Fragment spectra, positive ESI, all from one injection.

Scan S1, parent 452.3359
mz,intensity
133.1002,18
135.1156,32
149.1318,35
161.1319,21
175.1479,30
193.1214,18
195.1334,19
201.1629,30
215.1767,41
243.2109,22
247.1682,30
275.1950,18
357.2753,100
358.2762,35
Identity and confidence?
Ion C26H46NO5+, likely [M+NH4]+ of C26H42O5; structure open. Class: Steroids and steroid derivatives. This scan alone may not settle the call. Confidence 0.91. Retention 376 s.
Structure candidates for C26H42O5 [M+NH4]+, most likely first: CC(=O)OC1CCC2(C)C(CCC3C2CC(O)C2(C)C(C(C)CCC(=O)O)CCC32)C1 (0.24) | CC(=O)OC1CC2C(CCC3CC(O)CCC32C)C2CCC(C(C)CCC(=O)O)C12C (0.10) | CC(=O)OC1CCC2(C)C3CCC4(C)C(C(C)CCC(=O)O)CCC4C3CCC2(O)C1 (0.03) | CC(=O)OC1CC2CC(O)CCC2(C)C2CCC3(C)C(C(C)CCC(=O)O)CCC3C12 (0.03) | CC(=O)OC1CCC2(C)C(C1)CC(O)C1C2CCC2(C)C(C(C)CCC(=O)O)CCC12 (0.03) | something else (0.57)

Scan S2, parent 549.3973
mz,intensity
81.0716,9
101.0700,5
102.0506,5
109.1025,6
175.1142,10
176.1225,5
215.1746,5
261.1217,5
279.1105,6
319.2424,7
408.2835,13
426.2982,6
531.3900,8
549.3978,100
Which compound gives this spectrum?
[M+H]+ of C30H52N4O5; probably Arg-UDCA, CC(CCC(=O)NC(CCCNC(=N)N)C(=O)O)C1CCC2C3C(O)CC4CC(O)CCC4(C)C3CCC12C or a near isomer. Class: Steroids and steroid derivatives. This scan alone may not settle the call. Confidence 0.76. Retention 303 s.
Structure candidates for C30H52N4O5 [M+H]+, most likely first: Arg-UDCA, CC(CCC(=O)NC(CCCNC(=N)N)C(=O)O)C1CCC2C3C(O)CC4CC(O)CCC4(C)C3CCC12C (0.21) | Arg-DCA, CC(CCC(=O)NC(CCCNC(=N)N)C(=O)O)C1CCC2C3CCC4CC(O)CCC4(C)C3CC(O)C12C (0.07) | Arg-HDCA, CC(CCC(=O)NC(CCCNC(=N)N)C(=O)O)C1CCC2C3CC(O)C4CC(O)CCC4(C)C3CCC12C (in silico) (0.03) | something else (0.69)

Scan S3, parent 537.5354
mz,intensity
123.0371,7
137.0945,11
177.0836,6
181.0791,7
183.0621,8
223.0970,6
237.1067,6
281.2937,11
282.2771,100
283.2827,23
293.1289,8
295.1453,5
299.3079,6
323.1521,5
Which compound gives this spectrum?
Ion C34H69N2O2+, likely [M+H]+ of C34H68N2O2; structure open. This scan alone may not settle the call. Confidence 0.71. Retention 626 s.
Structure candidates for C34H68N2O2 [M+H]+, most likely first: N-[2-(hexadecanoylamino)ethyl]hexadecanamide, CCCCCCCCCCCCCCCC(=O)NCCNC(=O)CCCCCCCCCCCCCCC (0.25) | 2-hexyl-N-[2-(2-hexyldecanoylamino)ethyl]decanamide, CCCCCCCCC(CCCCCC)C(=O)NCCNC(=O)C(CCCCCC)CCCCCCCC (0.03) | something else (0.72)

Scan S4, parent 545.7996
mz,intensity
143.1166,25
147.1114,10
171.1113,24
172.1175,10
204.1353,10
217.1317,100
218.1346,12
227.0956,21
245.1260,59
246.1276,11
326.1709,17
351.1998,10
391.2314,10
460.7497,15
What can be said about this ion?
Low-mass fragments fit 147.1114 C6H15N2O2+. Retention 239 s.

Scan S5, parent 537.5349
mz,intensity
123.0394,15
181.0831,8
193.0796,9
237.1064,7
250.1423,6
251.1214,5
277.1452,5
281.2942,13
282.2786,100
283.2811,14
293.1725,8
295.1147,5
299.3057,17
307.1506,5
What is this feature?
Peaks explained: 282.2786 C18H36NO+, 281.2942 C18H37N2+. Tentative composition C34H69N2O2+. Confidence 0.56. Retention 632 s.
Structure candidates for C34H68N2O2 [M+H]+, most likely first: N-[2-(hexadecanoylamino)ethyl]hexadecanamide, CCCCCCCCCCCCCCCC(=O)NCCNC(=O)CCCCCCCCCCCCCCC (0.40) | something else (0.60)

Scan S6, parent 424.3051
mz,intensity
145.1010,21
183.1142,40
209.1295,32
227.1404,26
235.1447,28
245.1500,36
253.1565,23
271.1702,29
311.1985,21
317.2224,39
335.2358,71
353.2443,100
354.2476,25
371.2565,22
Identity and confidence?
Peaks explained: 371.2565 C24H35O3+, 353.2443 C24H33O2+, 335.2358 C24H31O+, 227.1404 C16H19O+. Tentatively 7-Ketodeoxycholic acid, CC(CCC(=O)O)C1CCC2C3C(=O)CC4CC(O)CCC4(C)C3CC(O)C12C (C24H38O5, [M+NH4]+). Retention 306 s.

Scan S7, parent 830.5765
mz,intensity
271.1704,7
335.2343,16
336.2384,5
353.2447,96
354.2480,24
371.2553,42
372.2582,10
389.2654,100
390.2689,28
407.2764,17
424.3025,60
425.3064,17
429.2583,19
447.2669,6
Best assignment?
Tentatively 3-alpha-7-beta-12-keto, CC(CCC(=O)O)C1CCC2C3C(O)CC4CC(O)CCC4(C)C3CC(=O)C12C (C24H38O5, [2M+NH4]+). This ion alone may not settle the call. Confidence 0.56. Retention 309 s.

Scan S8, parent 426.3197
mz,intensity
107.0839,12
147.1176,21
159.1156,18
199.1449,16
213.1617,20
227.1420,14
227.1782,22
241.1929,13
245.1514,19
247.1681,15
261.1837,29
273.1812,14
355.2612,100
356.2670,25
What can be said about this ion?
Assigned ions: 355.2612 C24H35O2+, 227.1782 C17H23+. [M+NH4]+ of C24H40O5; probably cholic acid, CC(CCC(=O)O)C1CCC2C3C(O)CC4CC(O)CCC4(C)C3CC(O)C12C or a near isomer. Class: Steroids and steroid derivatives. Confidence 0.89. Retention 325 s.
Structure candidates for C24H40O5 [M+NH4]+, most likely first: cholic acid, CC(CCC(=O)O)C1CCC2C3C(O)CC4CC(O)CCC4(C)C3CC(O)C12C (0.38) | Muricholic acid, CC(CCC(=O)O)C1CCC2C3C(O)C(O)C4CC(O)CCC4(C)C3CCC12C (0.09) | avicholic acid, CC(CCC(=O)O)C1C(O)CC2C3C(O)CC4CC(O)CCC4(C)C3CCC21C (0.05) | CC(CCC(=O)O)C1CC2C3C(O)CC4CC(O)CCC4(C)C3CC(O)C2(C)C1 (0.05) | 1,3,12-Trihydroxycholan-24-oic acid, CC(CCC(=O)O)C1CCC2C3CCC4CC(O)CC(O)C4(C)C3CC(O)C12C (0.04) | something else (0.39)

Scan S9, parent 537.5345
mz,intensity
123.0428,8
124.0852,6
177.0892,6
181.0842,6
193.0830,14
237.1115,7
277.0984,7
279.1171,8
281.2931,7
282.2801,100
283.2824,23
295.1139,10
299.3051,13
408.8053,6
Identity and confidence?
Peaks explained: 299.3051 C18H39N2O+, 281.2931 C18H37N2+, 123.0428 C7H7O2+. Tentative composition C34H69N2O2+. Retention 630 s.

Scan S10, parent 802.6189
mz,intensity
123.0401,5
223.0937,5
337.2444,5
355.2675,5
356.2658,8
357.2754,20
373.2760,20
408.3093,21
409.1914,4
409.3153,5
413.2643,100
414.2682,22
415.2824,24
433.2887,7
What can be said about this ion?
Tentative composition C48H84NO8+. This ion alone may not settle the call. Confidence 0.78. Retention 380 s.

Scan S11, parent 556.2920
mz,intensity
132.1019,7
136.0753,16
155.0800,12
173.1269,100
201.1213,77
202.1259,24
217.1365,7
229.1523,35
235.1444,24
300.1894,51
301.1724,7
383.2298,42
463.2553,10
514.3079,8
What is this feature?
Low-mass fragments fit 136.0753 C8H10NO+. Often a marker: 136.0753 (tyrosine immonium); isomers are possible. Retention 270 s.

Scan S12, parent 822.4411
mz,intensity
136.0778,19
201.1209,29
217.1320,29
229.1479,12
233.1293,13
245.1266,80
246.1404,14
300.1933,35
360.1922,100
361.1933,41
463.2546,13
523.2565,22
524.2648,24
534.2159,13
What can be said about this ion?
Ion C42H60N7O10+, likely [M+H]+ of C42H59N7O10; structure open. This scan alone may not settle the call. Confidence 0.80. Retention 257 s.
Structure candidates for C42H59N7O10 [M+H]+, most likely first: CC(C)CC(NC(=O)C(N)CO)C(=O)NC(C(=O)NC(Cc1ccc(O)cc1)C(=O)N1CCCC1C(=O)NC(Cc1ccccc1)C(=O)N1CCCC1C(=O)O)C(C)C (in silico) (0.08) | CCC(C)C(NC(=O)C(N)CO)C(=O)NC(C(=O)NC(Cc1ccc(O)cc1)C(=O)N1CCCC1C(=O)NC(Cc1ccccc1)C(=O)N1CCCC1C(=O)O)C(C)C (in silico) (0.03) | something else (0.89)

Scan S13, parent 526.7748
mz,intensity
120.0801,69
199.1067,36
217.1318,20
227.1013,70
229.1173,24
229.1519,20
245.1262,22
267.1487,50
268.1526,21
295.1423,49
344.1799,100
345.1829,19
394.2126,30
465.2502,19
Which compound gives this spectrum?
Low-mass fragments fit 120.0801 C8H10N+. Often a marker: 120.0801 (phenylalanine immonium); isomers are possible. Retention 277 s.

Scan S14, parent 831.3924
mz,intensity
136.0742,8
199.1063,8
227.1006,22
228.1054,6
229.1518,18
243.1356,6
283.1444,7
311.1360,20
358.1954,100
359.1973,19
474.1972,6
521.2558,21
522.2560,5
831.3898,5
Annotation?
Fragments: 358.1954 C16H28N3O6+, 311.1360 C18H19N2O3+, 227.1006 C10H15N2O4+, 136.0742 C8H10NO+. Tentatively CC(C)CC(NC(=O)C(CCC(=O)O)NC(=O)C1CCCN1C(=O)C(Cc1ccc(O)cc1)NC(=O)C(Cc1ccccc1)NC(=O)C(N)Cc1ccc(O)cc1)C(=O)O or a related isomer (C43H54N6O11, [M+H]+). Class: Polypeptides. Confidence 0.52. Retention 251 s.
Structure candidates for C43H54N6O11 [M+H]+, most likely first: CC(C)CC(NC(=O)C(CCC(=O)O)NC(=O)C1CCCN1C(=O)C(Cc1ccc(O)cc1)NC(=O)C(Cc1ccccc1)NC(=O)C(N)Cc1ccc(O)cc1)C(=O)O (0.38) | something else (0.62)

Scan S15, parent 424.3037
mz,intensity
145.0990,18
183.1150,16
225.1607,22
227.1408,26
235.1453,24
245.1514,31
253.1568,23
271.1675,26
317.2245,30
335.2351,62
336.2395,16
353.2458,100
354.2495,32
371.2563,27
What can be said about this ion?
Peaks explained: 371.2563 C24H35O3+, 353.2458 C24H33O2+, 335.2351 C24H31O+, 227.1408 C16H19O+, 183.1150 C14H15+. Tentatively 7-Ketodeoxycholic acid, CC(CCC(=O)O)C1CCC2C3C(=O)CC4CC(O)CCC4(C)C3CC(O)C12C (C24H38O5, [M+NH4]+). Class: Steroids and steroid derivatives. Confidence 0.65. Retention 309 s.
Structure candidates for C24H38O5 [M+NH4]+, most likely first: 7-Ketodeoxycholic acid, CC(CCC(=O)O)C1CCC2C3C(=O)CC4CC(O)CCC4(C)C3CC(O)C12C (0.65) | something else (0.35)

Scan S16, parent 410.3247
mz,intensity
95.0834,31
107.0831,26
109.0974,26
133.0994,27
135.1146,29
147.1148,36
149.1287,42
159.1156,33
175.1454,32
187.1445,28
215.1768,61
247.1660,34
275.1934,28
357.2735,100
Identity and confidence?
Main product ions: 215.1768 C16H23+, 159.1156 C12H15+, 147.1148 C11H15+, 133.0994 C10H13+. Ion C24H44NO4+, likely [M+NH4]+ of C24H40O4; structure open. Some main peaks are unassigned, so the spectrum may be mixed. Retention 375 s.

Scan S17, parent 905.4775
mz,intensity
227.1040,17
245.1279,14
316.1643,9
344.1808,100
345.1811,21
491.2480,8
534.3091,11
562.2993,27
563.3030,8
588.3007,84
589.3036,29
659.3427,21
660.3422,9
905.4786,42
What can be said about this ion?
Tentatively CC(NC(=O)C(NC(=O)C(N)Cc1ccccc1)C(C)C)C(=O)N1CCCC1C(=O)NC(Cc1ccccc1)C(=O)N1CCCC1C(=O)NC(CCC(=O)O)C(=O)NC(C(=O)O)C(C)C or a related isomer (C46H64N8O11, [M+H]+). Class: Carboxylic acids and derivatives. This scan alone may not settle the call. Confidence 0.59. Retention 257 s.
Structure candidates for C46H64N8O11 [M+H]+, most likely first: CC(NC(=O)C(NC(=O)C(N)Cc1ccccc1)C(C)C)C(=O)N1CCCC1C(=O)NC(Cc1ccccc1)C(=O)N1CCCC1C(=O)NC(CCC(=O)O)C(=O)NC(C(=O)O)C(C)C (0.59) | something else (0.41)

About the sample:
Organism or sample type: Mus musculus
Instrument: maXis
Preparation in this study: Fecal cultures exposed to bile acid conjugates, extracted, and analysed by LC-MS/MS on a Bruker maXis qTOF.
Sample metadata: method: LC-MS maXis; treatment: Leu-conjugated bile acid; dose: 5 uM; material: fecal culture
Project: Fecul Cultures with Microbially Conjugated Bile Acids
